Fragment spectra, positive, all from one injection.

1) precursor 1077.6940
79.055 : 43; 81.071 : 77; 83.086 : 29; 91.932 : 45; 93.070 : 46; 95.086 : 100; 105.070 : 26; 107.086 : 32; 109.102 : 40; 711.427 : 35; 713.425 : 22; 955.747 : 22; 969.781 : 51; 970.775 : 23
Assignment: By mass alone: 109.102 C8H13+, 107.086 C8H11+, 105.070 C8H9+, 95.086 C7H11+, 93.070 C7H9+, 83.086 C6H11+, 81.071 C6H9+, 79.055 C6H7+. It comes off at 893 s.

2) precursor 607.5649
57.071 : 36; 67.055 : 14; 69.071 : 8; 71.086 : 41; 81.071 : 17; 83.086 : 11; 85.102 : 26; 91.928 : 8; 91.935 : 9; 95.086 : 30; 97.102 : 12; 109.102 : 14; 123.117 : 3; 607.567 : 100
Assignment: Ion C39H75O4+, likely [M+H-H2O]+ of C39H76O5; structure open. Likely class: Glycerolipids. Estimated probability 0.88. It comes off at 892 s.
Fragment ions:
  57.071 = C4H9+
  67.055 = C5H7+
  69.071 = C5H9+
  71.086 = C5H11+
  81.071 = C6H9+
  83.086 = C6H11+
  85.102 = C6H13+
  95.086 = C7H11+
  97.102 = C7H13+
  109.102 = C8H13+
  123.117 = C9H15+
  607.567 = C39H75O4+ (precursor)

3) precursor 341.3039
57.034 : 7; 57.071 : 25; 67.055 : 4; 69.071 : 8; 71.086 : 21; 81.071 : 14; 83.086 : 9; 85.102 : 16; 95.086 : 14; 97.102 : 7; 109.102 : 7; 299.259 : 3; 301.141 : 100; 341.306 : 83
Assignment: Tentative composition C21H41O3+. May be an in-source fragment. It comes off at 894 s.

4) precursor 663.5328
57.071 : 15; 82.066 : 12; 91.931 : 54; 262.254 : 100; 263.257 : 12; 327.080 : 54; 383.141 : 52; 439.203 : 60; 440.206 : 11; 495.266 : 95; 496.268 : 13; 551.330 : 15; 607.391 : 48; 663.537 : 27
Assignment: By mass alone: 82.066 C5H8N+, 57.071 C4H9+. It comes off at 895 s.

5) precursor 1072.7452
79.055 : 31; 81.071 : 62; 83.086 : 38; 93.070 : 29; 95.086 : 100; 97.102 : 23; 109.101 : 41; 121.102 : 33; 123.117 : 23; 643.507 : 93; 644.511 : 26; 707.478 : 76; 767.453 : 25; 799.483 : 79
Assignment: By mass alone: 123.117 C9H15+, 121.102 C9H13+, 109.101 C8H13+, 97.102 C7H13+, 95.086 C7H11+, 93.070 C7H9+, 83.086 C6H11+, 81.071 C6H9+, 79.055 C6H7+. It comes off at 893 s.

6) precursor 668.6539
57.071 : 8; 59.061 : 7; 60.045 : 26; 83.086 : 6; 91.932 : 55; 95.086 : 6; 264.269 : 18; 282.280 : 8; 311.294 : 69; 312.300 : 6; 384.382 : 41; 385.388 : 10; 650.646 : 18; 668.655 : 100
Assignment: Ion C42H86NO4+, likely [M+H]+ of C42H85NO4; structure open. Estimated probability 0.87. It comes off at 893 s.
Fragment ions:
  57.071 = C4H9+
  60.045 = C2H6NO+
  83.086 = C6H11+
  95.086 = C7H11+
  264.269 = C18H34N+
  282.280 = C18H36NO+
  311.294 = C20H39O2+
  384.382 = C24H50NO2+
  650.646 = C42H84NO3+
  668.655 = C42H86NO4+ (precursor)

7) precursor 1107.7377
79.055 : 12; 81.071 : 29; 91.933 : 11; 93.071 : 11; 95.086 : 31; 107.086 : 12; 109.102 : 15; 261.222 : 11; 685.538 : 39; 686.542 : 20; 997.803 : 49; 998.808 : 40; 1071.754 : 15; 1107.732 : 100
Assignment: By mass alone: 109.102 C8H13+, 107.086 C8H11+, 95.086 C7H11+, 93.071 C7H9+, 81.071 C6H9+, 79.055 C6H7+. It comes off at 897 s.

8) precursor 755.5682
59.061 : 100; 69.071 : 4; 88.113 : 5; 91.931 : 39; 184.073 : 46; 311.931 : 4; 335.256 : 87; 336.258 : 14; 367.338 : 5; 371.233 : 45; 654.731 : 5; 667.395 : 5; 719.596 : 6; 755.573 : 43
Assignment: By mass alone: 59.061 C2H7N2+. Tentative formulas, best first: C42H80N2O7P+ (68% of fragment height). It comes off at 897 s.

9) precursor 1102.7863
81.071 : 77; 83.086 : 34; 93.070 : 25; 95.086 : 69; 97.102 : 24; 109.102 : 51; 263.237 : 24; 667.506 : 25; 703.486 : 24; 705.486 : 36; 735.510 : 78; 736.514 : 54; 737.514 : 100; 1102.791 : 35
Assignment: By mass alone: 109.102 C8H13+, 97.102 C7H13+, 95.086 C7H11+, 93.070 C7H9+, 83.086 C6H11+, 81.071 C6H9+. It comes off at 894 s.

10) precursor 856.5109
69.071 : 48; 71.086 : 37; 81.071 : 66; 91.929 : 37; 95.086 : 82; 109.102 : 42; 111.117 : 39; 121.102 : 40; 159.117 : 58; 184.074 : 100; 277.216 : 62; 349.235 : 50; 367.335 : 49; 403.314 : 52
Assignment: By mass alone: 121.102 C9H13+, 111.117 C8H15+, 109.102 C8H13+, 95.086 C7H11+, 81.071 C6H9+, 71.086 C5H11+, 69.071 C5H9+. It comes off at 896 s.

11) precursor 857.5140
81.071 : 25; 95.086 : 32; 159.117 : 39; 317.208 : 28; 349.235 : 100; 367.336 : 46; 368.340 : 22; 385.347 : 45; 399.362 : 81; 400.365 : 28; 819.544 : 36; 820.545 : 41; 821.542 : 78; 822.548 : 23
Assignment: Losses from the precursor: HCl to 821.542. By mass alone: 159.117 C12H15+, 95.086 C7H11+, 81.071 C6H9+. It comes off at 888 s.

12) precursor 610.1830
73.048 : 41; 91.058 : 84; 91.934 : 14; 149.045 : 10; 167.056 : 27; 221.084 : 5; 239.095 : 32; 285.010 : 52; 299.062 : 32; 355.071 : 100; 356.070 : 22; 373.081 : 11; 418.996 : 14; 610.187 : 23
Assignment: Reads as siloxane background ion. Estimated probability 0.95. It comes off at 891 s.

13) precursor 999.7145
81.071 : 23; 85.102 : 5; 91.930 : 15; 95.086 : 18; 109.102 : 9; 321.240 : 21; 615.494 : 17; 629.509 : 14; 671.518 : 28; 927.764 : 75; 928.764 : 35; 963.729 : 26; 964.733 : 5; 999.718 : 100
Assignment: By mass alone: 109.102 C8H13+, 95.086 C7H11+, 85.102 C6H13+, 81.071 C6H9+. It comes off at 888 s.

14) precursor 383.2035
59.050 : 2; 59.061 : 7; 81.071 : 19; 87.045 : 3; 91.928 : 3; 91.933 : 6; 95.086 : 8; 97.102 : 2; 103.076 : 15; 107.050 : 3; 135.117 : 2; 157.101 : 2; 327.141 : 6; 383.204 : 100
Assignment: Likely Tributyl citrate, CCCCOC(=O)CC(O)(CC(=O)OCCCC)C(=O)OCCCC (C18H32O7, [M+Na]+). Likely class: Carboxylic acids and derivatives. Another ion of the same compound would help confirm this. Estimated probability 0.72. It comes off at 890 s.
Fragment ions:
  59.050 = C3H7O+
  81.071 = C6H9+
  87.045 = C4H7O2+
  95.086 = C7H11+
  97.102 = C7H13+
  103.076 = C5H11O2+
  107.050 = C7H7O+
  135.117 = C10H15+
  157.101 = C12H13+
  327.141 = C14H24NaO7+
  383.204 = C18H32NaO7+ (precursor)

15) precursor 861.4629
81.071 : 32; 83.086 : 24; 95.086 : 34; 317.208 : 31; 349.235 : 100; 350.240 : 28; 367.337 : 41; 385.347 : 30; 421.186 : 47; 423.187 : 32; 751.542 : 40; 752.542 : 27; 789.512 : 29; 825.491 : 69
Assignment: Losses from the precursor: HCl to 825.491. By mass alone: 95.086 C7H11+, 83.086 C6H11+, 81.071 C6H9+. It comes off at 897 s.

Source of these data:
Source: Homo sapiens
Acquired on: Q-Exactive
Preparation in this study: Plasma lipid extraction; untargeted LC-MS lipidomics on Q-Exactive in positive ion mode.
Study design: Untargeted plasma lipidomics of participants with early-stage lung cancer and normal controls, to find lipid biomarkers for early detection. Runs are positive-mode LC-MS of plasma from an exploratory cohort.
Clinical group: early-stage lung cancer
Method: positive mode LC-MS, Q-Exactive
Material: plasma
Study: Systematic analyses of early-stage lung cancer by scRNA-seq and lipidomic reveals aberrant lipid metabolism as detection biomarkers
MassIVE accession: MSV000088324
